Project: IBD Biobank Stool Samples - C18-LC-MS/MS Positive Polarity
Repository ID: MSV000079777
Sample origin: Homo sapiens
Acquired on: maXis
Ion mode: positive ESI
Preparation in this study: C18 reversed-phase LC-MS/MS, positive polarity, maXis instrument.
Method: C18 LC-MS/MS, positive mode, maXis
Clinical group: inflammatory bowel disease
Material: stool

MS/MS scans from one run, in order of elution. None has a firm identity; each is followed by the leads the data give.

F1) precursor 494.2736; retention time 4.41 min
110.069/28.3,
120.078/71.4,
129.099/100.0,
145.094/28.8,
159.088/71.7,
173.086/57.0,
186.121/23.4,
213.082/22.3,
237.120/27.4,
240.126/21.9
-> Unknown.

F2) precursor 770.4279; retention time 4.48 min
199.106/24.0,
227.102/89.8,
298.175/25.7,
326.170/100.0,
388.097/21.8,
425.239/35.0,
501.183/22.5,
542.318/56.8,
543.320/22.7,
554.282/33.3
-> C35H60N7O12+; most likely C35H59N7O12 as [M+H]+. No structure assigned.
Assigned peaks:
  501.183 C20H29N4O11+
  554.282 C25H40N5O9+

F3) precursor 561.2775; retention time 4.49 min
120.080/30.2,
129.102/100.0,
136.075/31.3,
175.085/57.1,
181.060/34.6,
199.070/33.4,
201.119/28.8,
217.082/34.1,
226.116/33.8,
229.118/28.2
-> No confident match or formula.

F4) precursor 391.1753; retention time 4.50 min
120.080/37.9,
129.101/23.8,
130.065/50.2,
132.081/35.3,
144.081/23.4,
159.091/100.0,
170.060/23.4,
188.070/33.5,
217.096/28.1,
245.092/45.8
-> Likely H-trp-trp-oh, NC(Cc1c[nH]c2ccccc12)C(=O)NC(Cc1c[nH]c2ccccc12)C(=O)O or a close isomer (C22H22N4O3, [M+H]+).
Structure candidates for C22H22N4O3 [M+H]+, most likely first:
  0.79 H-trp-trp-oh, NC(Cc1c[nH]c2ccccc12)C(=O)NC(Cc1c[nH]c2ccccc12)C(=O)O
  0.03 NC(Cc1c[nH]c2ccccc12)C(=O)OC(=O)C(N)Cc1c[nH]c2ccccc12
  0.18 something else
Assigned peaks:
  130.065 C9H8N+
  132.081 C9H10N+
  144.081 C10H10N+
  159.091 C10H11N2+
  170.060 C11H8NO+
  188.070 C11H10NO2+
  217.096 C12H13N2O2+ loss of C10H10N2O
  245.092 C13H13N2O3+ loss of C9H10N2

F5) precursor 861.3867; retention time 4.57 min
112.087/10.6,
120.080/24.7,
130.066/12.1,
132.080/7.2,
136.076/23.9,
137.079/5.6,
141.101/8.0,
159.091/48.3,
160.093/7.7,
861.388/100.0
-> Fragments with one fitting formula: 159.091 C10H11N2+, 136.076 C8H10NO+, 132.080 C9H10N+, 130.066 C9H8N+. Commonly read as 159.091 (tryptophan immonium), 136.076 (tyrosine immonium), 130.066 (indole methylene), though other structures fit.

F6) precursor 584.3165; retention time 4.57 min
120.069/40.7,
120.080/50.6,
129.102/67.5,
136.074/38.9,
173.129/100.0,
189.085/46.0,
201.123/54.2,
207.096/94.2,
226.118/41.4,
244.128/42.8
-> Unknown.

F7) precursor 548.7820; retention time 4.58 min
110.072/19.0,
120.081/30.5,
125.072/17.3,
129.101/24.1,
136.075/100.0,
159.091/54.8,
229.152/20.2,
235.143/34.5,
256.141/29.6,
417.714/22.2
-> No annotation.

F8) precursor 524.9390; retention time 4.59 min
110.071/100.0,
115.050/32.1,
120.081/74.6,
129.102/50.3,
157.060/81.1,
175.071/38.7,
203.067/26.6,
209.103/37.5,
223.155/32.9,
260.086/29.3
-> No annotation.

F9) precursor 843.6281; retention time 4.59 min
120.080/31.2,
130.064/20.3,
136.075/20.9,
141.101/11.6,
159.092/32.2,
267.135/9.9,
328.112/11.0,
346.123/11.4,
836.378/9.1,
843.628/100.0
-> Not annotated.

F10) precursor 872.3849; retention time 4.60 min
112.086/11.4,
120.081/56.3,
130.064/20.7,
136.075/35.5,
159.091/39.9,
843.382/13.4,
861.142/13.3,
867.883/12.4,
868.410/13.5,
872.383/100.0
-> Fragments with one fitting formula: 159.091 C10H11N2+, 130.064 C9H8N+. Commonly read as 159.091 (tryptophan immonium), 130.064 (indole methylene), though other structures fit.

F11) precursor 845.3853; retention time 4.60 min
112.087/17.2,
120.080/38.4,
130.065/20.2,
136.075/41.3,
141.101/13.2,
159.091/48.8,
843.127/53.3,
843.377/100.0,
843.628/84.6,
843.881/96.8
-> Fragments with one fitting formula: 130.065 C9H8N+. Commonly read as 130.065 (indole methylene), though other structures fit.

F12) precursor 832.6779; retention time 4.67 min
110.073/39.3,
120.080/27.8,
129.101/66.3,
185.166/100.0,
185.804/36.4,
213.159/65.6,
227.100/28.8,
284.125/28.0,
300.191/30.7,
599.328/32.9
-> Unknown.

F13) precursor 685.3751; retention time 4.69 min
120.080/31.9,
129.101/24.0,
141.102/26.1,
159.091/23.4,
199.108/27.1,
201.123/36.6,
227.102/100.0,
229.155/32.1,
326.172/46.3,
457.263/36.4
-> No annotation.

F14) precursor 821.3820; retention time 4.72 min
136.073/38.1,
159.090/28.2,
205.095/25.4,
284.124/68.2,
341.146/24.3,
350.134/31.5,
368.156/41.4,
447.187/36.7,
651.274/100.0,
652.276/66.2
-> No annotation.

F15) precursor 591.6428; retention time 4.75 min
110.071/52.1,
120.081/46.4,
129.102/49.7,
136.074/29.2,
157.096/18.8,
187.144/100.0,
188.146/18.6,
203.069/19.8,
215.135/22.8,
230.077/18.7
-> No confident match or formula.

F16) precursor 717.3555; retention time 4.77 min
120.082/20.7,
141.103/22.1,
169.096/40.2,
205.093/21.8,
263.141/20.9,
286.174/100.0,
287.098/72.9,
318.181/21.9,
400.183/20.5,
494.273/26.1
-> Fragments with one fitting formula: 141.103 C7H13N2O+.

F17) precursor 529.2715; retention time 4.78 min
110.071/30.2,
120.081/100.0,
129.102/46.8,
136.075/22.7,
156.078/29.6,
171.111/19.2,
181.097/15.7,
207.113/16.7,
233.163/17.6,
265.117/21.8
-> No annotation.

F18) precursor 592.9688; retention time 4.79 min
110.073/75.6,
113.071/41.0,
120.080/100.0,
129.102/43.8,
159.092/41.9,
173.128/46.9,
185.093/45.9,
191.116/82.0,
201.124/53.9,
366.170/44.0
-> Fragments with one fitting formula: 113.071 C5H9N2O+.

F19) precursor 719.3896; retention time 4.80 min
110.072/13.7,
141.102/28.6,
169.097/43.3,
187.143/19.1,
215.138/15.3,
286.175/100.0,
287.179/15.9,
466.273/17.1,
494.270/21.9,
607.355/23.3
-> Fragments with one fitting formula: 141.102 C7H13N2O+.

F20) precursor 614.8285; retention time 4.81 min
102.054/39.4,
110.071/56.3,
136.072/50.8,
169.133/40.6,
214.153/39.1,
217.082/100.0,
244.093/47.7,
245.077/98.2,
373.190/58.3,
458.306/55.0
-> Fragments with one fitting formula: 102.054 C4H8NO2+.

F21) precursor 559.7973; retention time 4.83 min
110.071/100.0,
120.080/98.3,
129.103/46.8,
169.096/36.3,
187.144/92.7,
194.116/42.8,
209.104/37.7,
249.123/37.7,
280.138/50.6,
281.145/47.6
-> No confident match or formula.

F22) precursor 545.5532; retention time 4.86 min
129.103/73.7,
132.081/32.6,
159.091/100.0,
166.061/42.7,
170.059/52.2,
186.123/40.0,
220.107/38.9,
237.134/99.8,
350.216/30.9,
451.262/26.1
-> Fragments with one fitting formula: 132.081 C9H10N+.

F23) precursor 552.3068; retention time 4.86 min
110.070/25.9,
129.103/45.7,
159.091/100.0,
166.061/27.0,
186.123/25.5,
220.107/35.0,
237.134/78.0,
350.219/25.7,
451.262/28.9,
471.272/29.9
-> Fragments with one fitting formula: 159.091 C10H11N2+. Commonly read as 159.091 (tryptophan immonium), though other structures fit.

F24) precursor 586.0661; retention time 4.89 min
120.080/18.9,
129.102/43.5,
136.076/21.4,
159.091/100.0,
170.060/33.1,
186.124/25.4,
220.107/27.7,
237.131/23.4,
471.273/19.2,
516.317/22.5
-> Fragments with one fitting formula: 159.091 C10H11N2+, 136.076 C8H10NO+. Commonly read as 159.091 (tryptophan immonium), 136.076 (tyrosine immonium), though other structures fit.

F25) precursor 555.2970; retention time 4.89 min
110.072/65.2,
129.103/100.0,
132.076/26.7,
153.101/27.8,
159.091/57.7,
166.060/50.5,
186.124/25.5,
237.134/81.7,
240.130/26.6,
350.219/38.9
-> Fragments with one fitting formula: 159.091 C10H11N2+. Commonly read as 159.091 (tryptophan immonium), though other structures fit.

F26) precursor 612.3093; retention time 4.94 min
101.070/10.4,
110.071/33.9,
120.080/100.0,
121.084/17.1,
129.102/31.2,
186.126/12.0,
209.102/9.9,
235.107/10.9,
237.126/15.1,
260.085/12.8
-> Fragments with one fitting formula: 101.070 C4H9N2O+.

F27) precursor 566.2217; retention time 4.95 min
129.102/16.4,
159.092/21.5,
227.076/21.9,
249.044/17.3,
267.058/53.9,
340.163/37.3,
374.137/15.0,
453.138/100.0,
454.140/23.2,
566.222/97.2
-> Tentative composition C26H33N5NaO8+. This ion alone may not settle the call.
Assigned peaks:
  159.092 C10H11N2+
  566.222 C26H33N5NaO8+ (precursor)

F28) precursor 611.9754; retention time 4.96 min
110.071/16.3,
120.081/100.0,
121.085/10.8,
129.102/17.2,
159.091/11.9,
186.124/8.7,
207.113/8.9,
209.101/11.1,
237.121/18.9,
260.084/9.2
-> Fragments with one fitting formula: 159.091 C10H11N2+.

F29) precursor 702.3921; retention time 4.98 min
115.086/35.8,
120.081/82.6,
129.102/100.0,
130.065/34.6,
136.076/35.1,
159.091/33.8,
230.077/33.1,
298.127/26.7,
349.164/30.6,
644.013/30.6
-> Fragments with one fitting formula: 136.076 C8H10NO+, 130.065 C9H8N+, 115.086 C5H11N2O+. Commonly read as 136.076 (tyrosine immonium), 130.065 (indole methylene), though other structures fit.

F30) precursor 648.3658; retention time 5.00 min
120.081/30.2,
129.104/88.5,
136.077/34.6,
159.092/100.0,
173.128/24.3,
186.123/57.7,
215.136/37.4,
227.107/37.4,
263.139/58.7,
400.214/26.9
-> No confident match or formula.

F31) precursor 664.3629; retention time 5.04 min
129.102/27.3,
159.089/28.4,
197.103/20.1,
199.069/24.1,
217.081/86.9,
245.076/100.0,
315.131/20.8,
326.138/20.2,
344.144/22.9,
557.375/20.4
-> Not annotated.

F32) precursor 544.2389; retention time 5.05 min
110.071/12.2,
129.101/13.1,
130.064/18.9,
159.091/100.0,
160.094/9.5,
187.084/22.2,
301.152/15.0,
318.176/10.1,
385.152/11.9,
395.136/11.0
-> C26H34N5O8+; most likely C26H33N5O8 as [M+H]+. No structure assigned.
Assigned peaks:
  110.071 C5H8N3+
  130.064 C9H8N+
  159.091 C10H11N2+
  318.176 C12H24N5O5+

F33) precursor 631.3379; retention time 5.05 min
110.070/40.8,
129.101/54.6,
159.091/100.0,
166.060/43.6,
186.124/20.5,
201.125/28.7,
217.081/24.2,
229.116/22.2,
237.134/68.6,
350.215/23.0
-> No confident match or formula.

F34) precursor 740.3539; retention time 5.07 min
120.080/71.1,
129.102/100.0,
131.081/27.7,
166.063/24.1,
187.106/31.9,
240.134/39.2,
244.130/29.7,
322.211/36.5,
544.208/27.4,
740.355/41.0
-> Fragments with one fitting formula: 131.081 C5H11N2O2+.
